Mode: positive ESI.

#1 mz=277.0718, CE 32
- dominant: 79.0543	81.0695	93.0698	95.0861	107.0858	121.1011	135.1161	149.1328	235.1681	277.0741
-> Likely inorganic or metal-containing ion. This scan alone may not settle the call. The spectrum may be mixed. Eluted at 12.4 min.

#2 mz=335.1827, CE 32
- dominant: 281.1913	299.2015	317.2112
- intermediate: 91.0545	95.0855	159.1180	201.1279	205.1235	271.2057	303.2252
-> Tentative composition C17H28NaO5+. This ion alone may not settle the call. The spectrum may be mixed. Eluted at 12.4 min.

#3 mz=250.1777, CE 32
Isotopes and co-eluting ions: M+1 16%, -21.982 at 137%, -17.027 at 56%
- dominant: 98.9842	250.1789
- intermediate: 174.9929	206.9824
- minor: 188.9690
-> The ion is C13H25NNaO2+. This ion alone may not settle the call. Eluted at 12.4 min.

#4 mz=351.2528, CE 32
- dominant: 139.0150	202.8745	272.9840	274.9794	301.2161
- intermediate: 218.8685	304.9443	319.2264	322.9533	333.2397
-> The ion is C21H35O4+. This scan alone may not settle the call. The spectrum may be mixed. Eluted at 12.5 min.

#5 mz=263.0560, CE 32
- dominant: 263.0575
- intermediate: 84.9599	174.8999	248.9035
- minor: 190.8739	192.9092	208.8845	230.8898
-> Likely inorganic or metal-containing ion. The spectrum may be mixed. Eluted at 12.5 min.

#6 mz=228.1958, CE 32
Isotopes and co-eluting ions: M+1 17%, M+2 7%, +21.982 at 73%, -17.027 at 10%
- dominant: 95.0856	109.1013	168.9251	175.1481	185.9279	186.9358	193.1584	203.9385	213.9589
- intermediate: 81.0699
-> The ion is C13H26NO2+. Much of the strong signal is not assigned to this ion. Eluted at 12.4 min.

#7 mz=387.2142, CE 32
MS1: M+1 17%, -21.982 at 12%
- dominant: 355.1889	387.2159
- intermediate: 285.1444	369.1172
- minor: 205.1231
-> Likely formula C21H32O5 ([M+Na]+, ion C21H32NaO5+). This scan alone may not settle the call. Eluted at 12.4 min.
Fragment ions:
  355.1889: C20H28NaO4+
  387.2159: C21H32NaO5+ (precursor)

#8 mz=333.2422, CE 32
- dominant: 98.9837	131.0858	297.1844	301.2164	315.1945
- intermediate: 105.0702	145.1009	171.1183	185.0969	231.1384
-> The ion is C21H33O3+. This scan alone may not settle the call. The spectrum may be mixed. Eluted at 12.4 min.

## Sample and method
Sample origin: Homo sapiens
Acquired on: Thermo Q Exactive HF-X Orbitrap
Preparation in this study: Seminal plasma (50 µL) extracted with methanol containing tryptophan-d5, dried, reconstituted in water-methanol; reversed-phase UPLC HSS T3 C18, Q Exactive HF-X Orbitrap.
Sample: birth outcome: Not-live birth; material: seminal plasma; clinical group: normal semen quality; seminal quality: NSQ; chromatography: Reversed phase; Acquity UPLC HSS T3 C18 (100 x 2.1mm, 1.8um)
Data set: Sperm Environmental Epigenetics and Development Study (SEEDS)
